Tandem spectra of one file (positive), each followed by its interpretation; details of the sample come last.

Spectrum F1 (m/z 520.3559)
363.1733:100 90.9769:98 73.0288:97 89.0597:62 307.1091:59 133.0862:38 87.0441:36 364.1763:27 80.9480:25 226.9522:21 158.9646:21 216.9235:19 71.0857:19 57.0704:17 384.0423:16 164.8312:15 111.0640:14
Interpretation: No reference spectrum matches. No formula scored well. By mass alone: 89.0597 C4H9O2+, 87.0441 C4H7O2+, 73.0288 C3H5O2+, 71.0857 C5H11+, 57.0704 C4H9+. Possible markers: 89.0597 (polyethylene glycol unit). Retention time: 5.2 min.

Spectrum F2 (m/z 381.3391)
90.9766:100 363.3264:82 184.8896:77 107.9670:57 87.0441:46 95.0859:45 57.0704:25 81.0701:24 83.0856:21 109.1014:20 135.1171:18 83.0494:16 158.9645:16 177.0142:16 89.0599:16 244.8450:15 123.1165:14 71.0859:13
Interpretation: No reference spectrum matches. No formula scored well. By mass alone: 95.0859 C7H11+, 87.0441 C4H7O2+, 83.0856 C6H11+, 81.0701 C6H9+, 57.0704 C4H9+. Retention time: 5.3 min.

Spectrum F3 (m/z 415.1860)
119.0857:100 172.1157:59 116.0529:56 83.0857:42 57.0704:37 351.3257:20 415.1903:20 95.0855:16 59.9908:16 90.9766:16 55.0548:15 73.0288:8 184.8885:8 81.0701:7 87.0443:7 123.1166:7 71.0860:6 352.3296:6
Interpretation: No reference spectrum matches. No formula scored well. By mass alone: 119.0857 C9H11+, 95.0855 C7H11+, 83.0857 C6H11+, 57.0704 C4H9+, 55.0548 C4H7+. Retention time: 5.3 min.

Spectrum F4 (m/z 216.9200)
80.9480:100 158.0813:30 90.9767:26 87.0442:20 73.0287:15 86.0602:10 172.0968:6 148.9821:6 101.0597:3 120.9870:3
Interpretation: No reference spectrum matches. No formula scored well. Retention time: 5.3 min.

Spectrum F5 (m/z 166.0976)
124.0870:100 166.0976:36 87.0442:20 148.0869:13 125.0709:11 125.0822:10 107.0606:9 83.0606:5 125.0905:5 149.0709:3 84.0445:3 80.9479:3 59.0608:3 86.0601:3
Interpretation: Likely formula C8H11N3O ([M+H]+, ion C8H12N3O+). Estimated probability 0.87. Retention time: 5.4 min.
Structure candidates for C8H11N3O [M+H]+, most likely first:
- N-(2,5-dimethylpyrimidin-4-yl)acetamide, CC(=O)Nc1nc(C)ncc1C (in silico): 0.09
- CC(=O)Nc1cnc(C)nc1C (in silico): 0.04
- CC(=O)Nc1nc(C)cnc1C (in silico): 0.04
- not listed: 0.83

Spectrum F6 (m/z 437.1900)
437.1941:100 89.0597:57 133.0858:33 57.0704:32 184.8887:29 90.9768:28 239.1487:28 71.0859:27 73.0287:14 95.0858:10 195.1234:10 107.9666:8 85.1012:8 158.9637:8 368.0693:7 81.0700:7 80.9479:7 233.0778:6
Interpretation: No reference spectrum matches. No formula scored well. By mass alone: 95.0858 C7H11+, 89.0597 C4H9O2+, 73.0287 C3H5O2+, 71.0859 C5H11+, 57.0704 C4H9+. Possible markers: 89.0597 (polyethylene glycol unit). Retention time: 5.4 min.

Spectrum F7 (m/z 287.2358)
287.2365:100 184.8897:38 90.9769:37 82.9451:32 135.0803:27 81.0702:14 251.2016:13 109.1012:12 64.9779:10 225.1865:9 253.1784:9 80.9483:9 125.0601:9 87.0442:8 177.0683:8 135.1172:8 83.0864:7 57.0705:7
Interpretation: Main product ions: 135.0803 C9H11O+, 109.1012 C8H13+, 81.0702 C6H9+. Likely formula C20H30O ([M+H]+, ion C20H31O+). Retention time: 5.5 min.

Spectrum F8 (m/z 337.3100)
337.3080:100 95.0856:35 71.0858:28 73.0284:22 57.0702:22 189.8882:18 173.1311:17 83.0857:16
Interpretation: Main product ions: 95.0856 C7H11+, 71.0858 C5H11+. Best ion formula, uncertain: C22H41O2+. Estimated probability 0.90. Retention time: 5.7 min.

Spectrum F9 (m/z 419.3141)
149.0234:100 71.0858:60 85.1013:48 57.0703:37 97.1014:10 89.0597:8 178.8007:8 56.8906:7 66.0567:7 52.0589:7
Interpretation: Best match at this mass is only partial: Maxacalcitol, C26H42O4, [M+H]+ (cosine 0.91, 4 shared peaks). Formula candidates: C26H43O4+ (78% of fragment height). By mass alone: 97.1014 C7H13+, 89.0597 C4H9O2+, 85.1013 C6H13+, 71.0858 C5H11+, 57.0703 C4H9+. Retention time: 5.8 min.

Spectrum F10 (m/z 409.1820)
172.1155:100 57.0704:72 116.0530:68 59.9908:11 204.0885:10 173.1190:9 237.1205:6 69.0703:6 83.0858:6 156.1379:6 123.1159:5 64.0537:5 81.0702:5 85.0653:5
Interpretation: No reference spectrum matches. No formula scored well. By mass alone: 85.0653 C5H9O+, 83.0858 C6H11+, 81.0702 C6H9+, 69.0703 C5H9+, 57.0704 C4H9+. Retention time: 5.8 min.

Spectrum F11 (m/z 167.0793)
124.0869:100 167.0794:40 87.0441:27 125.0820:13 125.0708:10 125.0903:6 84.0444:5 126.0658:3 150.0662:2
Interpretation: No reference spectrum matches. No formula scored well. By mass alone: 87.0441 C4H7O2+, 84.0444 C4H6NO+. Retention time: 6.3 min.

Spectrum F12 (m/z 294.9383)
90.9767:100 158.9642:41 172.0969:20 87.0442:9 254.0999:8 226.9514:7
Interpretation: Likely inorganic or metal-containing ion. Estimated probability 0.80. Retention time: 6.6 min.

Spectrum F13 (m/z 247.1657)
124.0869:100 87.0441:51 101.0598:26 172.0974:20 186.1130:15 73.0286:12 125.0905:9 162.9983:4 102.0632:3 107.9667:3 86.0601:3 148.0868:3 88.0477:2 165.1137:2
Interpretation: Best ion formula, uncertain: C12H19N6+. This spectrum alone may not be enough to confirm it. Some main peaks are unassigned, so the spectrum may be mixed. Retention time: 6.7 min.

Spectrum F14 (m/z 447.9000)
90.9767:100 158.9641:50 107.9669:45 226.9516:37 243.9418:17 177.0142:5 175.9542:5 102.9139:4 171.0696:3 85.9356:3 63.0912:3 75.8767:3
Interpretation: Likely inorganic or metal-containing ion. Estimated probability 0.80. Retention time: 6.7 min.

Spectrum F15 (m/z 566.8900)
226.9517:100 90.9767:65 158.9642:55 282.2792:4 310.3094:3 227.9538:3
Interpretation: Likely inorganic or metal-containing ion. Estimated probability 0.80. Retention time: 6.7 min.

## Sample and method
Mass spectrometer: Q Exactive
Sample: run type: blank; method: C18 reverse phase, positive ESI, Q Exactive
Tags: SEED, untargeted metabolomics, fecal
